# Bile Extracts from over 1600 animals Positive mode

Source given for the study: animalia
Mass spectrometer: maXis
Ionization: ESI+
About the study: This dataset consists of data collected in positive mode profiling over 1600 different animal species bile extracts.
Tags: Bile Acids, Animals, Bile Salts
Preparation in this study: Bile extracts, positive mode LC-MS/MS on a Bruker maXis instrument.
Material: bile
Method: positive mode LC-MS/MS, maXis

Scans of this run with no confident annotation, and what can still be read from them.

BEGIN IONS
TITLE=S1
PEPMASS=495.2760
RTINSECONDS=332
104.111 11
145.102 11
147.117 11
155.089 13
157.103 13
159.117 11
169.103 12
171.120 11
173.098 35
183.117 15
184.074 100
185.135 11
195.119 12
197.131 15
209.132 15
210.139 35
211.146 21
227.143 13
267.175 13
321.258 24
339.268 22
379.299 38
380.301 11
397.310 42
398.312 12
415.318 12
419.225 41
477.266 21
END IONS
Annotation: Precursor loses H2O to 477.266, SO3 to 415.318. Fragments with one fitting formula: 159.117 C12H15+, 147.117 C11H15+, 145.102 C11H13+. No formula scored well. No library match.

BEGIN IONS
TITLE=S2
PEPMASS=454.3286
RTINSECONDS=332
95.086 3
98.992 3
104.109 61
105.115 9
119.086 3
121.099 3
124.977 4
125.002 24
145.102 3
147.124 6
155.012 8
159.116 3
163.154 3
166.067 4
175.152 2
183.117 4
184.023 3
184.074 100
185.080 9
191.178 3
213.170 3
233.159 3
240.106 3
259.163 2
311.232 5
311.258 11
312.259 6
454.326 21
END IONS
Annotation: Likely the lipid LPC O-14:0 (C22H48NO6P, [M+H]+).
Peak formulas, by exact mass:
- 454.326 = C22H49NO6P+ precursor
- 311.258 = C19H35O3+
- 311.232 = C15H36O4P+

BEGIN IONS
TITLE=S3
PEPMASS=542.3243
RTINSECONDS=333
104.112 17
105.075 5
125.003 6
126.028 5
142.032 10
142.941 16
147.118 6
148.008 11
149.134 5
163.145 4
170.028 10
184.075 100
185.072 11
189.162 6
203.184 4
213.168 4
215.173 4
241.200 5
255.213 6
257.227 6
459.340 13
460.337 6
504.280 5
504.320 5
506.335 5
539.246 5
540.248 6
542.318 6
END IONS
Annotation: Tentatively the lipid LPC 20:5 (C28H48NO7P, [M+H]+).
Peak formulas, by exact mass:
- 542.318 = C28H49NO7P+ precursor
- 257.227 = C19H29+
- 255.213 = C19H27+
- 189.162 = C14H21+
- 184.075 = C12H10NO+
- 147.118 = C11H15+

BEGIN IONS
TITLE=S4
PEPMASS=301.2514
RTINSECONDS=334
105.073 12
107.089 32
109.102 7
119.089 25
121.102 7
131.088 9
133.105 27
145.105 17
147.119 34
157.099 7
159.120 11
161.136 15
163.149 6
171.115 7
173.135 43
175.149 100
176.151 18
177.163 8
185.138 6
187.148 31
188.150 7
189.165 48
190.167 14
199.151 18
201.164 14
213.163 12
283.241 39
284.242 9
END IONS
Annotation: The ion is C21H33O+. A better scan would help confirm this. Some main peaks are unassigned, so the spectrum may be mixed.

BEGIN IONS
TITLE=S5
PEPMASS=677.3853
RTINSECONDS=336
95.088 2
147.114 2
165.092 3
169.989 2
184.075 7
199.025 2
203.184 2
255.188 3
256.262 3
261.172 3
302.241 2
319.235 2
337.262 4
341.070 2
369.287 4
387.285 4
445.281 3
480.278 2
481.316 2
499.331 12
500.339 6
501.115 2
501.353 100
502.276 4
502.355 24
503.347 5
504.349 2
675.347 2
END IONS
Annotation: Ion formula probably C35H58NaO11+. This ion alone may not settle the call.
Peak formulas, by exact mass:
- 501.353 = C29H50NaO5+
- 499.331 = C27H47O8+
- 387.285 = C23H40NaO3+

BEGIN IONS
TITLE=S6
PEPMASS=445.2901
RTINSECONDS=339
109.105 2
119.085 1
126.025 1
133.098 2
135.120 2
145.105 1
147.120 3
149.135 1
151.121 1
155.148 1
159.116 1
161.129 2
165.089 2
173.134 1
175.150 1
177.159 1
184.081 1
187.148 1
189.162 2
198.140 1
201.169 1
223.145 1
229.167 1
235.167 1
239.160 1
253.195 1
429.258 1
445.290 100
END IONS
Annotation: The ion is C25H42NaO5+. This ion alone may not settle the call.

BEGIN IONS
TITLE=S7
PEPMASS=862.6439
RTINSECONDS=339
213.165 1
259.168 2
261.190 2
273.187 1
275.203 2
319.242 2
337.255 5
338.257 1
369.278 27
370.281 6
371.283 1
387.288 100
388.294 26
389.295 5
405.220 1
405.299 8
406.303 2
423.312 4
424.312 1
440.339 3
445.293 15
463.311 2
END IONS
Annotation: Ion formula probably C50H88NO10+. This ion alone may not settle the call.
Peak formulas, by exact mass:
- 405.299 = C25H41O4+
- 387.288 = C25H39O3+
- 369.278 = C25H37O2+
- 337.255 = C24H33O+

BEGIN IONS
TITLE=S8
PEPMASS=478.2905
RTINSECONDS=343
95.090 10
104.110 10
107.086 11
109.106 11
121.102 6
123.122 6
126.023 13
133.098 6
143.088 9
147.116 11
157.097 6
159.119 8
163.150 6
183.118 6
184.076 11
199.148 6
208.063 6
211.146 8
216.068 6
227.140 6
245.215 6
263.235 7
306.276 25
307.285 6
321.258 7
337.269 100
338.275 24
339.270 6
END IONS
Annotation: The ion is C23H45NO7P+.

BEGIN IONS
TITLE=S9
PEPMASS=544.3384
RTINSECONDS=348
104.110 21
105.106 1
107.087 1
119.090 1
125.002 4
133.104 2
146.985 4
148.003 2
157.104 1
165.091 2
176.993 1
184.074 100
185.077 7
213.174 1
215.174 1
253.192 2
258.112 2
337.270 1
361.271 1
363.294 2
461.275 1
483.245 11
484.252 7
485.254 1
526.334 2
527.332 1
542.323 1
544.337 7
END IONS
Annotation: Likely the lipid LPC 20:4 (C28H50NO7P, [M+H]+).
Peak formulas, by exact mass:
- 544.337 = C28H51NO7P+ precursor
- 146.985 = C4H4O4P+

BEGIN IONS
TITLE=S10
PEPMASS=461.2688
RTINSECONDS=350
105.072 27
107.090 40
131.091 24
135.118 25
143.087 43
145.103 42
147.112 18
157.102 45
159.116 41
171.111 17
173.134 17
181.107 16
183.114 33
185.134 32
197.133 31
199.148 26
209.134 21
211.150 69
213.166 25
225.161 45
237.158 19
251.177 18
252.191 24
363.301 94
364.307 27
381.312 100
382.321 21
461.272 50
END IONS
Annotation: Precursor loses SO3 to 381.312. Fragments with one fitting formula: 147.112 C6H15N2O2+, 143.087 C11H11+, 135.118 C10H15+. No formula scored well. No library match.

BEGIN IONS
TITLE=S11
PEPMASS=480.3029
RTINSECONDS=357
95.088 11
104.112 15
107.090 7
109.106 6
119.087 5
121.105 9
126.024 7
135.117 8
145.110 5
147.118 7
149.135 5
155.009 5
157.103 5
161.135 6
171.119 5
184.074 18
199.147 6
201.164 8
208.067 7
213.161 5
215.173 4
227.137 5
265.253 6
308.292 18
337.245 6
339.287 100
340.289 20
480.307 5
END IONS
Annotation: Ion formula probably C23H47NO7P+.
Peak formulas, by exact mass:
- 480.307 = C23H47NO7P+ precursor
- 339.287 = C21H39O3+
- 265.253 = C18H33O+
- 201.164 = C15H21+
- 199.147 = C15H19+
- 184.074 = C5H15NO4P+
- 155.009 = C3H8O5P+
- 135.117 = C10H15+

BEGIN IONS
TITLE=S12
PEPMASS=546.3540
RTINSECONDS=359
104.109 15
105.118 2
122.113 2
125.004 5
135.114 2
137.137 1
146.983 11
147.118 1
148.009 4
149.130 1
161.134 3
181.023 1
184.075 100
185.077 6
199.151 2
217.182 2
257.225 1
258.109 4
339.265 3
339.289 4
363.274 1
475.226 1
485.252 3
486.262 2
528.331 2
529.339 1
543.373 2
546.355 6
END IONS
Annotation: Tentatively the lipid LPC 20:3 (C28H52NO7P, [M+H]+).
Peak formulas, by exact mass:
- 546.355 = C28H53NO7P+ precursor
- 258.109 = C8H21NO6P+
- 146.983 = C4H4O4P+

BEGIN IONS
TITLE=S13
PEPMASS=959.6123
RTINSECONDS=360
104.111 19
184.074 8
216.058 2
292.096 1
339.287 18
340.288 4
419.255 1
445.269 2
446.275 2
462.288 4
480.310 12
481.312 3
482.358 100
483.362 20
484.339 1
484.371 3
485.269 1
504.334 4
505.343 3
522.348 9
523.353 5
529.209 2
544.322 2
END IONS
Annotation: Ion formula probably C46H93N2O14P2+. A better scan would help confirm this.
Peak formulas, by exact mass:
- 339.287 = C21H39O3+

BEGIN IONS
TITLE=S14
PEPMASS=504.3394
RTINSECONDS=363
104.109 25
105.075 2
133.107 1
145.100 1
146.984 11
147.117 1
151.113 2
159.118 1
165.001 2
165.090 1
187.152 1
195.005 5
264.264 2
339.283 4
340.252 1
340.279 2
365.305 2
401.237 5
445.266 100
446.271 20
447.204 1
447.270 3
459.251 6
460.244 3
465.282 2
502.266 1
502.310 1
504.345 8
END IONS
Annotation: Tentatively the lipid LPC O-16:0 (C24H52NO6P, [M+Na]+).
Peak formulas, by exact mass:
- 504.345 = C24H52NNaO6P+ precursor
- 445.266 = C21H43NaO6P+ (C3H9N lost)
- 146.984 = C4H4O4P+

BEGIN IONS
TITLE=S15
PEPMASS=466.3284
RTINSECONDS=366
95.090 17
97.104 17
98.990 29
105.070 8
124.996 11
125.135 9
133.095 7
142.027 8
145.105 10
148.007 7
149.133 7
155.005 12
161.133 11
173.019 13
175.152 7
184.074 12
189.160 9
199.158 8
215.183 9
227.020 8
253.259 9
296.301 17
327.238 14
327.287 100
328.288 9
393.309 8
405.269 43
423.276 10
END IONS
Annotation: Tentatively the lipid LPE O-18:1 (C23H48NO6P, [M+H]+).

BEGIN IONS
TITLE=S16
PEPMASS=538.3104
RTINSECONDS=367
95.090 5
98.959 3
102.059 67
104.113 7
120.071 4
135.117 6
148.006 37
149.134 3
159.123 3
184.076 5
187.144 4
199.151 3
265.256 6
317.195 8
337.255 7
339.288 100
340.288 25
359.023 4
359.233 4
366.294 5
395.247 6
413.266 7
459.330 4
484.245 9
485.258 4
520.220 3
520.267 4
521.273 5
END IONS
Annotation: Ion formula probably C25H49NO9P+.
Peak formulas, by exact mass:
- 413.266 = C19H42O7P+
- 339.288 = C21H39O3+
- 337.255 = C24H33O+
- 317.195 = C16H29O6+
- 184.076 = C12H10NO+
- 135.117 = C10H15+

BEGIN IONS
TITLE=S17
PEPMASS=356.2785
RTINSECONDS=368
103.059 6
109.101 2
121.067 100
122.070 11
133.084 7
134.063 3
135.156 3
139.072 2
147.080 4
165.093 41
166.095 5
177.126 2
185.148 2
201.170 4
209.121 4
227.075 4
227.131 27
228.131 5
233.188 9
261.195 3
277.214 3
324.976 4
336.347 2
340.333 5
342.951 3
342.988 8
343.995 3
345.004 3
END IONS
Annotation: Ion formula probably C20H38NO4+. This spectrum alone may not be enough to confirm it. Some main peaks are unassigned, so the spectrum may be mixed.

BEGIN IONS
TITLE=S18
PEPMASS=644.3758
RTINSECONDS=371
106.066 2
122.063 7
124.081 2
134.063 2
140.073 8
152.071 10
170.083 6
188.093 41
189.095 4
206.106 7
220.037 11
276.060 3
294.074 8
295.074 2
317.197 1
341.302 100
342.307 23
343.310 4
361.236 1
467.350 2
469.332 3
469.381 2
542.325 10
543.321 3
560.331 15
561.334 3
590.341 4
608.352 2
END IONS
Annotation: Ion C29H59NO12P+, likely [M+H]+ of C29H58NO12P; structure open.

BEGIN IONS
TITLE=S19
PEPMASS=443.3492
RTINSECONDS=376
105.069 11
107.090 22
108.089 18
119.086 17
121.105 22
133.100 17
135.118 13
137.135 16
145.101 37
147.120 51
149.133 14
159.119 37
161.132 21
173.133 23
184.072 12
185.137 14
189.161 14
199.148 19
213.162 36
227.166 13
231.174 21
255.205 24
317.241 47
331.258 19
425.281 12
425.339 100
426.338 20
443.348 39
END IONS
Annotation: Ion formula probably C29H47O3+.
Peak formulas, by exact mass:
- 443.348 = C29H47O3+ precursor
- 425.339 = C29H45O2+ (H2O lost)
- 231.174 = C16H23O+
- 227.166 = C13H23O3+
- 213.162 = C16H21+
- 199.148 = C15H19+
- 173.133 = C13H17+
- 161.132 = C12H17+
- 149.133 = C11H17+
- 145.101 = C11H13+
- 135.118 = C10H15+
- 133.100 = C10H13+
- 119.086 = C9H11+
- 105.069 = C8H9+
